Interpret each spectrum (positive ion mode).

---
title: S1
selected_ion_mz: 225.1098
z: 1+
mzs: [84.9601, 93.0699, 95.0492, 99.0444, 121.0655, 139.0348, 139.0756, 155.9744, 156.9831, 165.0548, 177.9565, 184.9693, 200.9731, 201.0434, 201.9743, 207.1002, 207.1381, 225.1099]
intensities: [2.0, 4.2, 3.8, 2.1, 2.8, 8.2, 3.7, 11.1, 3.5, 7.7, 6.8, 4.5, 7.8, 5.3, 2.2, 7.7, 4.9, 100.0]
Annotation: Losses from the precursor: H2O to 207.1002. Peaks explained: 207.1002 C10H16NaO3+, 139.0756 C8H11O2+, 95.0492 C6H7O+, 93.0699 C7H9+. C10H18NaO4+; most likely C10H18O4 as [M+Na]+. No structure assigned. Retention time: 42 s.

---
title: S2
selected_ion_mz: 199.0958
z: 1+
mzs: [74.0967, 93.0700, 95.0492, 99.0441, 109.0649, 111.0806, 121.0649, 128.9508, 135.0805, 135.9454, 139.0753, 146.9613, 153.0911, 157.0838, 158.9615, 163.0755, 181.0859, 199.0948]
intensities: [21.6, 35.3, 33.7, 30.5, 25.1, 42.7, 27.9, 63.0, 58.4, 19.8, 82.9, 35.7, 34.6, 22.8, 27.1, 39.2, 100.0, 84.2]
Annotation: Losses from the precursor: H2O to 181.0859, 2 H2O to 163.0755, C2H4O2 to 139.0753, CH2O2 + H2O to 135.0805. Small ions: 93.0700 C7H9+. Formula: undetermined. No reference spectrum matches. Retention time: 41 s.

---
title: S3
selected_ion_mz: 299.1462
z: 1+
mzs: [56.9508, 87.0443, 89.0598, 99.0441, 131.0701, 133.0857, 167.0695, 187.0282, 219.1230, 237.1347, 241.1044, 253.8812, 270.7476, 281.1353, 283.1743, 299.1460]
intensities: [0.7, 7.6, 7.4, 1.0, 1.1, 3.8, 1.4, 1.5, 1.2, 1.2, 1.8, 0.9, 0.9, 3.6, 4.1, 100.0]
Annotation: Losses from the precursor: H2O to 281.1353. Best ion formula, uncertain: C13H24NaO6+. This scan alone may not settle the call. Retention time: 43 s.

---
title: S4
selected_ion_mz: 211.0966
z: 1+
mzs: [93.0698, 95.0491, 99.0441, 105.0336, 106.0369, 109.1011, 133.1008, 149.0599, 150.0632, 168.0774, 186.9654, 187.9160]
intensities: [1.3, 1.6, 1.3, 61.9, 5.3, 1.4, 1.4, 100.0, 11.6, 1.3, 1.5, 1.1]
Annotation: Fragments: 149.0599 C9H9O2+, 105.0336 C7H5O+. [M+H]+ of C11H14O4; a weak lead is 2-(2-Hydroxyethoxy)ethyl benzoate, O=C(OCCOCCO)c1ccccc1 or something close to it. Class: Benzene and substituted derivatives. Retention time: 3 s.
Chance of each structure for C11H14O4 [M+H]+: 2-(2-Hydroxyethoxy)ethyl benzoate, O=C(OCCOCCO)c1ccccc1 (0.44); something else (0.56)

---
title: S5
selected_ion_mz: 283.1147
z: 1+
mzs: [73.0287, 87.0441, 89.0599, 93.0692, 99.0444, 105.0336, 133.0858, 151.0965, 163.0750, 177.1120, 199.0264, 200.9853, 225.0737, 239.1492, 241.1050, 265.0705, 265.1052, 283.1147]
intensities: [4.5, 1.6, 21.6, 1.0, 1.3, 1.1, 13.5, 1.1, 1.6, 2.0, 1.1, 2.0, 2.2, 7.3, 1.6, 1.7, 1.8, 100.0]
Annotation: Assigned ions: 265.1052 C12H18NaO5+, 225.0737 C9H14NaO5+, 177.1120 C8H17O4+, 133.0858 C6H13O3+, 89.0599 C4H9O2+, 73.0287 C3H5O2+. Best ion formula, uncertain: C12H20NaO6+. Retention time: 33 s.

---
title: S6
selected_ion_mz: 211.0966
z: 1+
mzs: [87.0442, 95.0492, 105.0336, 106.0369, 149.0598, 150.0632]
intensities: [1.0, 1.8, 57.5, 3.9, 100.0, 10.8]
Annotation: Main product ions: 149.0598 C9H9O2+, 105.0336 C7H5O+. [M+H]+ of C11H14O4; a weak lead is 2-(2-Hydroxyethoxy)ethyl benzoate, O=C(OCCOCCO)c1ccccc1 or something close to it. Class: Benzene and substituted derivatives. Retention time: 14 s.
Chance of each structure for C11H14O4 [M+H]+: 2-(2-Hydroxyethoxy)ethyl benzoate, O=C(OCCOCCO)c1ccccc1 (0.44); something else (0.56)

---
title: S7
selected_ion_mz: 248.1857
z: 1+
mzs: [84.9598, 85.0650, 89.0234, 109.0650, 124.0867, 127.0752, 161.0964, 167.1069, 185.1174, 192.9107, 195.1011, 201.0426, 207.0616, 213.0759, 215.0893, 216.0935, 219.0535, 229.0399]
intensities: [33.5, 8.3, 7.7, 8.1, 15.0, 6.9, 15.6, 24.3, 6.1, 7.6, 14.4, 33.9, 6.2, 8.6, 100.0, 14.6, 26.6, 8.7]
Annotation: Assigned ions: 167.1069 C10H15O2+, 85.0650 C5H9O+. C12H26NO4+; most likely C12H22O4 as [M+NH4]+. No structure assigned. Much of the strong signal is not assigned to this ion. Retention time: 43 s.

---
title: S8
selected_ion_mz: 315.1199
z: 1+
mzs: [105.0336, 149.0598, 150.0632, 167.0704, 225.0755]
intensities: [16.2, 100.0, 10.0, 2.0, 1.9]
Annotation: Formula: undetermined. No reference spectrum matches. Retention time: 34 s.

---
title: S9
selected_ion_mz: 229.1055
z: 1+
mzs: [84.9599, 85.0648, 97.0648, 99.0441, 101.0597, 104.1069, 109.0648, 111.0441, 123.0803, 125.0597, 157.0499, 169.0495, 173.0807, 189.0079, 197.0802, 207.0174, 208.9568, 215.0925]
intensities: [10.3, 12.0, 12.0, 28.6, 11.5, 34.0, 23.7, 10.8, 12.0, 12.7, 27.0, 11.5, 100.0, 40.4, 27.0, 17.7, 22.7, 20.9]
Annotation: Losses from the precursor: CH4O to 197.0802. Best ion formula, uncertain: C11H17O5+. This scan alone may not settle the call. Retention time: 35 s.

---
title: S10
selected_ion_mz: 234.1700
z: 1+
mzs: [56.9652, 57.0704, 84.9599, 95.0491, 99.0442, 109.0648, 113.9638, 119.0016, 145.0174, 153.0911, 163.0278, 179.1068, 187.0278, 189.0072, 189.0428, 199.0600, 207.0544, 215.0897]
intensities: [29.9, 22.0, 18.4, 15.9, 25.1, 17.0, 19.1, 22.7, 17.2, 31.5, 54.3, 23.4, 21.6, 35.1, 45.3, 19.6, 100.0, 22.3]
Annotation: Peaks explained: 153.0911 C9H13O2+, 99.0442 C5H7O2+, 57.0704 C4H9+. C11H24NO4+; most likely C11H20O4 as [M+NH4]+. No structure assigned. Much of the strong signal is not assigned to this ion. Retention time: 27 s.

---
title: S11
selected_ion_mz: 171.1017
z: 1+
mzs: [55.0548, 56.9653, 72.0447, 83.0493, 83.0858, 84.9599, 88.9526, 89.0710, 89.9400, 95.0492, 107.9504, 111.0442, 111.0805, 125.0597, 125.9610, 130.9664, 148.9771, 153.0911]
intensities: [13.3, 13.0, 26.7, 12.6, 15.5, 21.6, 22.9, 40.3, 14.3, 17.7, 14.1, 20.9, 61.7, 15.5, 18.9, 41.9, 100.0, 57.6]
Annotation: Losses from the precursor: H2O to 153.0911, C2H6O to 125.0597, C2H4O2 to 111.0805. Fragments: 153.0911 C9H13O2+, 125.0597 C7H9O2+, 111.0805 C7H11O+, 111.0442 C6H7O2+, 95.0492 C6H7O+, 83.0858 C6H11+. C9H15O3+; most likely C9H14O3 as [M+H]+. No structure assigned. Much of the strong signal is not assigned to this ion. Retention time: 44 s.

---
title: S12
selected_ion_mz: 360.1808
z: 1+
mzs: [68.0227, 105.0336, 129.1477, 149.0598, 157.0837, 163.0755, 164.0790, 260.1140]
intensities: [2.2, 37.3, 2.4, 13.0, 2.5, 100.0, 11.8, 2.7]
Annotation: Fragments: 163.0755 C10H11O2+, 149.0598 C9H9O2+, 105.0336 C7H5O+. Tentatively Di(propylene glycol) dibenzoate, CC(COCC(C)OC(=O)c1ccccc1)OC(=O)c1ccccc1 (C20H22O5, [M+NH4]+). Class: Benzene and substituted derivatives. Retention time: 46 s.
Chance of each structure for C20H22O5 [M+NH4]+: Di(propylene glycol) dibenzoate, CC(COCC(C)OC(=O)c1ccccc1)OC(=O)c1ccccc1 (0.62); 2-(2-benzoyloxypropoxy)propyl benzoate, CC(COC(=O)c1ccccc1)OCC(C)OC(=O)c1ccccc1 (0.14); 2-(1-benzoyloxypropan-2-yloxy)propyl benzoate, CC(COC(=O)c1ccccc1)OC(C)COC(=O)c1ccccc1 (0.06); 3-(3-benzoyloxypropoxy)propyl benzoate, O=C(OCCCOCCCOC(=O)c1ccccc1)c1ccccc1 (0.04); something else (0.14)

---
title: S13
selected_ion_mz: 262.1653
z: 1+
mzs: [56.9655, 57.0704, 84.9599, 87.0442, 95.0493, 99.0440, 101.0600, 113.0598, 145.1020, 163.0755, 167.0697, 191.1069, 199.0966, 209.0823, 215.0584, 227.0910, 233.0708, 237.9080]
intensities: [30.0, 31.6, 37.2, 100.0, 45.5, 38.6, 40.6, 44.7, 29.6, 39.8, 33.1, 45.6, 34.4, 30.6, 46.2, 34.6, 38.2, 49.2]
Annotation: C12H24NO5+; most likely C12H23NO5 as [M+H]+. No structure assigned. This scan alone may not settle the call. Retention time: 37 s.

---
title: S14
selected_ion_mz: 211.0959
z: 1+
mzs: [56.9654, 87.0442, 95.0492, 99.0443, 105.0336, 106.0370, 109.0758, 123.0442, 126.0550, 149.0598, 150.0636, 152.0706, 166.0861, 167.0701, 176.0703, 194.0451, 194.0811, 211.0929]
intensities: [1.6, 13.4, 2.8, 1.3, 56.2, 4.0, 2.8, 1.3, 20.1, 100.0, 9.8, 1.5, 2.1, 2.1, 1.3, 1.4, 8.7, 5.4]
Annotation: C11H15O4+; most likely C11H14O4 as [M+H]+. No structure assigned. This scan alone may not settle the call. Retention time: 24 s.
Chance of each structure for C11H14O4 [M+H]+: 2-(2-Hydroxyethoxy)ethyl benzoate, O=C(OCCOCCO)c1ccccc1 (0.17); something else (0.83)

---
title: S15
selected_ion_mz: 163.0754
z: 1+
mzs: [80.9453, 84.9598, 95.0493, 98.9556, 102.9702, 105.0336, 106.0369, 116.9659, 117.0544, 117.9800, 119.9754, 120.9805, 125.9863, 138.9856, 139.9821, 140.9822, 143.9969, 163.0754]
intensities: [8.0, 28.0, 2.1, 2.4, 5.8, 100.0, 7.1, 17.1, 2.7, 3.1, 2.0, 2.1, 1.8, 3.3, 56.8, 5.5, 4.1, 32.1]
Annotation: Composition C10H11O2+; not identified further. Possibly formed in the source. Retention time: 8 s.

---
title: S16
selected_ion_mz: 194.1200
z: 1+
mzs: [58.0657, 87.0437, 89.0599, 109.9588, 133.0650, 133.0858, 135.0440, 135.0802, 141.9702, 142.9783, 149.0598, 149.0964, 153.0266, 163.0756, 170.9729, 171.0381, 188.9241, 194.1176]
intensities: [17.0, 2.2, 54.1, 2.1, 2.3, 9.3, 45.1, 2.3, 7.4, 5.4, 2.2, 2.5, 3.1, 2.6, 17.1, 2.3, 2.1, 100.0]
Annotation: Assigned ions: 163.0756 C10H11O2+, 149.0964 C10H13O+, 135.0802 C9H11O+, 135.0440 C8H7O2+, 133.0650 C9H9O+, 58.0657 C3H8N+. C11H16NO2+; most likely C11H15NO2 as [M+H]+. No structure assigned. Retention time: 3 s.

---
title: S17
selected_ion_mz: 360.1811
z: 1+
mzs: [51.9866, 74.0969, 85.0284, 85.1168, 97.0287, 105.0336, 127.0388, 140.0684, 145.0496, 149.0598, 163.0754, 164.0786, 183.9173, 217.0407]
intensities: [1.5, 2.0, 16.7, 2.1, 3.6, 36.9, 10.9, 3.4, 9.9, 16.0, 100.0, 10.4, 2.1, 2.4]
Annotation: Assigned ions: 163.0754 C10H11O2+, 149.0598 C9H9O2+, 145.0496 C6H9O4+, 127.0388 C6H7O3+, 105.0336 C7H5O+, 85.0284 C4H5O2+. [M+NH4]+ of C20H22O5; a weak lead is Di(propylene glycol) dibenzoate, CC(COCC(C)OC(=O)c1ccccc1)OC(=O)c1ccccc1 or something close to it. Class: Benzene and substituted derivatives. Retention time: 26 s.
Chance of each structure for C20H22O5 [M+NH4]+: Di(propylene glycol) dibenzoate, CC(COCC(C)OC(=O)c1ccccc1)OC(=O)c1ccccc1 (0.32); 2-(2-benzoyloxypropoxy)propyl benzoate, CC(COC(=O)c1ccccc1)OCC(C)OC(=O)c1ccccc1 (0.17); 2-(1-benzoyloxypropan-2-yloxy)propyl benzoate, CC(COC(=O)c1ccccc1)OC(C)COC(=O)c1ccccc1 (0.09); 3-(3-benzoyloxypropoxy)propyl benzoate, O=C(OCCCOCCCOC(=O)c1ccccc1)c1ccccc1 (0.05); something else (0.37)

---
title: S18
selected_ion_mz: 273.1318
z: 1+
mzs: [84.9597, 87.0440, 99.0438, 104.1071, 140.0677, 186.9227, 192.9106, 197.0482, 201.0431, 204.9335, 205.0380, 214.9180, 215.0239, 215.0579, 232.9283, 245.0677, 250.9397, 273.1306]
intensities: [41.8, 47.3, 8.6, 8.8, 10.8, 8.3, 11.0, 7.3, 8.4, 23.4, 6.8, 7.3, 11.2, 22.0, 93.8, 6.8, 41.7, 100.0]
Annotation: Fragments: 99.0438 C5H7O2+, 87.0440 C4H7O2+. Best ion formula, uncertain: C11H22NaO6+. Much of the strong signal is not assigned to this ion. Retention time: 43 s.

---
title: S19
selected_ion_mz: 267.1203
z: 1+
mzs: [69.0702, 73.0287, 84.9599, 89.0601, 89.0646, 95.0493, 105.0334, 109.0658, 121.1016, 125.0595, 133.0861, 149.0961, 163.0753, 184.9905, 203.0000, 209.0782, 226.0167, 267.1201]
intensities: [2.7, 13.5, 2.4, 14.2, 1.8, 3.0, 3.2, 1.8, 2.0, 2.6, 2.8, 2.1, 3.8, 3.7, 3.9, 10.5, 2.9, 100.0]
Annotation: Main product ions: 89.0601 C4H9O2+, 73.0287 C3H5O2+. C12H20NaO5+; most likely C12H20O5 as [M+Na]+. No structure assigned. Retention time: 45 s.

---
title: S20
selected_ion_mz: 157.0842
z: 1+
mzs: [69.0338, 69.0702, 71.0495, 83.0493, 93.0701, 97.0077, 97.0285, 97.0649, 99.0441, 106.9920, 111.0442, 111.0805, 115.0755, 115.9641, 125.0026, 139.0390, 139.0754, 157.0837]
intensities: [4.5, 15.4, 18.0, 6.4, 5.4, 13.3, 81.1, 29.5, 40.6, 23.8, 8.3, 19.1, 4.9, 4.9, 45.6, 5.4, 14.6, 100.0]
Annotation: Best ion formula, uncertain: C6H14NaO3+. This scan alone may not settle the call. Retention time: 36 s.

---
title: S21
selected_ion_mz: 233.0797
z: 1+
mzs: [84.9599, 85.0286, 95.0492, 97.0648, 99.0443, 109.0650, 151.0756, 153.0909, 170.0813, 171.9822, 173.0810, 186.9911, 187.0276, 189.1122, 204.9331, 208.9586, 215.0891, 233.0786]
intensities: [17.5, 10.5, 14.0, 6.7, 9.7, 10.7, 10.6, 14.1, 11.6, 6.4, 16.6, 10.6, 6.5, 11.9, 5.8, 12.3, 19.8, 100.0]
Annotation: Small ions: 109.0650 C7H9O+, 99.0443 C5H7O2+, 85.0286 C4H5O2+. Formula: undetermined. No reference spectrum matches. Retention time: 27 s.

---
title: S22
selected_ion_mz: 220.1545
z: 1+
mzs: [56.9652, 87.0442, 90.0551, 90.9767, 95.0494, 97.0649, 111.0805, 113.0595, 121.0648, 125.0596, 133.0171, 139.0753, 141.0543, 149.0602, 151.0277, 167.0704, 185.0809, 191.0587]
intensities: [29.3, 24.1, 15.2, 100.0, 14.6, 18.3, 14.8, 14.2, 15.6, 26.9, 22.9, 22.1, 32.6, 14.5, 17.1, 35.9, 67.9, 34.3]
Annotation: Main product ions: 139.0753 C8H11O2+, 125.0596 C7H9O2+, 97.0649 C6H9O+, 87.0442 C4H7O2+. Best ion formula, uncertain: C10H22NO4+. Much of the strong signal is not assigned to this ion. Retention time: 34 s.

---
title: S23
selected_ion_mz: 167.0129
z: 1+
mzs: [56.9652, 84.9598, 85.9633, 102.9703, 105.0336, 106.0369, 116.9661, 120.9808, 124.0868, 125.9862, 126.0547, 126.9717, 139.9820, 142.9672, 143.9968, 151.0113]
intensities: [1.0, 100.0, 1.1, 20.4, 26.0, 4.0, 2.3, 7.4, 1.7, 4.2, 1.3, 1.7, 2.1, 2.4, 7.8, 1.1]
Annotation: Likely inorganic or metal-containing ion. Retention time: 5 s.

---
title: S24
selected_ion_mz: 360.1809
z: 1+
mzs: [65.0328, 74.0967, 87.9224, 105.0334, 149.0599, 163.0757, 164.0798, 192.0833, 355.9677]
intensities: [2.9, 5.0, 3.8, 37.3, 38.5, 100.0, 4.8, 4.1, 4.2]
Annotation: Main product ions: 163.0757 C10H11O2+, 149.0599 C9H9O2+, 105.0334 C7H5O+. Tentatively Di(propylene glycol) dibenzoate, CC(COCC(C)OC(=O)c1ccccc1)OC(=O)c1ccccc1 (C20H22O5, [M+NH4]+). Class: Benzene and substituted derivatives. Retention time: 4 s.
Chance of each structure for C20H22O5 [M+NH4]+: Di(propylene glycol) dibenzoate, CC(COCC(C)OC(=O)c1ccccc1)OC(=O)c1ccccc1 (0.60); 2-(2-benzoyloxypropoxy)propyl benzoate, CC(COC(=O)c1ccccc1)OCC(C)OC(=O)c1ccccc1 (0.14); 2-(1-benzoyloxypropan-2-yloxy)propyl benzoate, CC(COC(=O)c1ccccc1)OC(C)COC(=O)c1ccccc1 (0.06); 3-(3-benzoyloxypropoxy)propyl benzoate, O=C(OCCCOCCCOC(=O)c1ccccc1)c1ccccc1 (0.04); something else (0.16)

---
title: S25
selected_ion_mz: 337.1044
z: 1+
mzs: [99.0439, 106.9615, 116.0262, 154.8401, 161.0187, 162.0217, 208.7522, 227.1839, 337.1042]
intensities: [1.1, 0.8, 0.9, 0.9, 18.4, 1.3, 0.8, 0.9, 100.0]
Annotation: Best ion formula, uncertain: C18H18NaO5+. This scan alone may not settle the call. Retention time: 28 s.

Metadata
Sample origin: Homo sapiens
MS platform: Q Exactive
Study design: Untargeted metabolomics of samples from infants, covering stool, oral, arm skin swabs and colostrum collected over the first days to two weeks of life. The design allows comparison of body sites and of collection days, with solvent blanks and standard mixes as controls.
Run details: material: arm skin swab; extract: ethanol-water (9:1); method: C18 reverse phase, positive ESI, Q Exactive; time: day 2
